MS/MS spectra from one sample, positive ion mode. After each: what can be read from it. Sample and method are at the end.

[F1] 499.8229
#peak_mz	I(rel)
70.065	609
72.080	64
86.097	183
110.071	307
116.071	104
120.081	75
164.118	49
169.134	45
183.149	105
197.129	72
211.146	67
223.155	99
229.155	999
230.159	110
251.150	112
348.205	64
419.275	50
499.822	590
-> Low-mass fragments fit 116.071 C5H10NO2+, 86.097 C5H12N+, 72.080 C4H10N+, 70.065 C4H8N+. No formula scored well. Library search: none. Retention 6.4 min.

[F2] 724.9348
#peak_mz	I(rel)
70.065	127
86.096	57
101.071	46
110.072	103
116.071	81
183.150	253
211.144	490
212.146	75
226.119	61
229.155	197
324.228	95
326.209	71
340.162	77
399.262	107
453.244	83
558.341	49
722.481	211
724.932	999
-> Low-mass fragments fit 116.071 C5H10NO2+, 101.071 C4H9N2O+, 86.096 C5H12N+, 70.065 C4H8N+. No formula scored well. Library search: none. Retention 6.4 min.

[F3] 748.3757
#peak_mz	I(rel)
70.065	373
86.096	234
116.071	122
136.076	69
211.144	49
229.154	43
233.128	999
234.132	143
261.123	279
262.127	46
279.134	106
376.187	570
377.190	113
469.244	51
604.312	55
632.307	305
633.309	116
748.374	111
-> Low-mass fragments fit 136.076 C8H10NO+, 116.071 C5H10NO2+, 86.096 C5H12N+, 70.065 C4H8N+. No formula scored well. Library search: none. Retention 6.4 min.

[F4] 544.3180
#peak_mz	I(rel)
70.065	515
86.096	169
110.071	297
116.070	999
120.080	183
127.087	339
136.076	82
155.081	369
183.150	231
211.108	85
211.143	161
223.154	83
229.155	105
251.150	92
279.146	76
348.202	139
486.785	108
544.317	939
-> Low-mass fragments fit 155.081 C7H11N2O2+, 136.076 C8H10NO+, 127.087 C6H11N2O+, 116.070 C5H10NO2+, 110.071 C5H8N3+, 86.096 C5H12N+, 70.065 C4H8N+. No formula scored well. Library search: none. Retention 6.5 min.

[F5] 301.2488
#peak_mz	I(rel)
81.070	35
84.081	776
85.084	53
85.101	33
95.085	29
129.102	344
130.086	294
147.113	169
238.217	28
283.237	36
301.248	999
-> [M+H]+ of C16H32N2O3; best candidate, uncertain: Lys-C10:0, CCCCCCCCCC(=O)NC(CCCCN)C(=O)O. Class: Carboxylic acids and derivatives. Retention 6.5 min.
Ranked candidates for C16H32N2O3 [M+H]+: Lys-C10:0, CCCCCCCCCC(=O)NC(CCCCN)C(=O)O: 0.66; other: 0.34

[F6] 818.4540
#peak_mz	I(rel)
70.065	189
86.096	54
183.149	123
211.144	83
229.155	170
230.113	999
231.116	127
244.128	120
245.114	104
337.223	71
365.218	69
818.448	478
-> Low-mass fragments fit 86.096 C5H12N+, 70.065 C4H8N+. No formula scored well. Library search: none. Retention 6.5 min.

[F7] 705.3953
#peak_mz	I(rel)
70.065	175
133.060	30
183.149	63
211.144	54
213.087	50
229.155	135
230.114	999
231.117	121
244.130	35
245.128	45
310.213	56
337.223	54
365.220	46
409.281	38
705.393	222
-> Low-mass fragments fit 70.065 C4H8N+. Formula candidates: C37H57N2O11+ (100% of fragment height). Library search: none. Retention 6.4 min.

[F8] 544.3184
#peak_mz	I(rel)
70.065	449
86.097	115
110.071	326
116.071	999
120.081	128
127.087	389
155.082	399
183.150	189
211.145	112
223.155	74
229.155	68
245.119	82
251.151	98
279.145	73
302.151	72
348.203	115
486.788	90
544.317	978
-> Low-mass fragments fit 155.082 C7H11N2O2+, 127.087 C6H11N2O+, 116.071 C5H10NO2+, 86.097 C5H12N+, 70.065 C4H8N+. No formula scored well. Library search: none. Retention 6.5 min.

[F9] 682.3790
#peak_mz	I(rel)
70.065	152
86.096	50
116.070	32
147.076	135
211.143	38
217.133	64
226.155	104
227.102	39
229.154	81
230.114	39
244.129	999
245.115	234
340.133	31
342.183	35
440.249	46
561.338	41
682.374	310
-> Low-mass fragments fit 147.076 C5H11N2O3+, 70.065 C4H8N+. No formula scored well. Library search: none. Retention 6.4 min.

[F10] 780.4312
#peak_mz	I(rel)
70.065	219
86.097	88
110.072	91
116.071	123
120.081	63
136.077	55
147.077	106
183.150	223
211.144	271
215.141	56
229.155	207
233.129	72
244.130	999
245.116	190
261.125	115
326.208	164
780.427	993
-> Low-mass fragments fit 116.071 C5H10NO2+, 86.097 C5H12N+, 70.065 C4H8N+. No formula scored well. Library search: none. Retention 6.4 min.

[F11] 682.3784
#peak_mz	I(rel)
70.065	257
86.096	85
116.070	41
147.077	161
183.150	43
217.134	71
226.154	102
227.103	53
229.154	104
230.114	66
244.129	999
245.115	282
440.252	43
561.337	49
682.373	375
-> Low-mass fragments fit 86.096 C5H12N+, 70.065 C4H8N+. No formula scored well. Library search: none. Retention 6.5 min.

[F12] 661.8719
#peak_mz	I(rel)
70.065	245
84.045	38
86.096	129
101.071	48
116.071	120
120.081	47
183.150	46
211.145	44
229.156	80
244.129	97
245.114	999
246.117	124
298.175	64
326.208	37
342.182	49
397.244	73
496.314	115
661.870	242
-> Low-mass fragments fit 116.071 C5H10NO2+, 86.096 C5H12N+, 70.065 C4H8N+. No formula scored well. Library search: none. Retention 6.4 min.

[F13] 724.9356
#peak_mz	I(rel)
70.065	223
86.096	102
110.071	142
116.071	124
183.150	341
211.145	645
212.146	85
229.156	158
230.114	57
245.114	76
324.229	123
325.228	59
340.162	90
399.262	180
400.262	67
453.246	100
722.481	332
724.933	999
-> Low-mass fragments fit 110.071 C5H8N3+, 86.096 C5H12N+, 70.065 C4H8N+. No formula scored well. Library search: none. Retention 6.4 min.

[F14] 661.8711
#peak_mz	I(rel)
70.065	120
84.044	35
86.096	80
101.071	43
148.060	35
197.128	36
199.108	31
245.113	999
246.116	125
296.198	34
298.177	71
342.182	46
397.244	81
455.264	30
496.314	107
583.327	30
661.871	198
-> Low-mass fragments fit 86.096 C5H12N+, 70.065 C4H8N+. No formula scored well. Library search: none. Retention 6.4 min.

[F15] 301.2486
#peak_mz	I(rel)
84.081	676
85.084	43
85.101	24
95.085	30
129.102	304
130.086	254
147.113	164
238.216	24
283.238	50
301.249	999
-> [M+H]+ of C16H32N2O3; best candidate, uncertain: Lys-C10:0, CCCCCCCCCC(=O)NC(CCCCN)C(=O)O. Class: Carboxylic acids and derivatives. Retention 6.5 min.
Ranked candidates for C16H32N2O3 [M+H]+: Lys-C10:0, CCCCCCCCCC(=O)NC(CCCCN)C(=O)O: 0.66; other: 0.34

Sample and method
Species: Burkholderia
Mass spectrometer: impact
Sample: extract: solid-phase extraction; time: 24 h; medium: LB; strain: Burkholderia multivorans ATCC 17616
Title: Burkholderia trimethoprim LB
Keywords: Burkholderia, Trimethoprim
Accession: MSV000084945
